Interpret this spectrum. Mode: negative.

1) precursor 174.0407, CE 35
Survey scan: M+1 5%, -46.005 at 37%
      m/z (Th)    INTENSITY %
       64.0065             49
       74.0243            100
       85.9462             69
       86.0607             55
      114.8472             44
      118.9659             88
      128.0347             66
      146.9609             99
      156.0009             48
Tentative composition C6H8NO5-. Some main peaks are unassigned, so the spectrum may be mixed. RT 1.6 min.

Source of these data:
Organism: Vibrio cholerae
Mass spectrometer: Thermo Fusion Orbitrap
Sample metadata: material: bacterial cells; method: rp neg; strain: N16961 background
Data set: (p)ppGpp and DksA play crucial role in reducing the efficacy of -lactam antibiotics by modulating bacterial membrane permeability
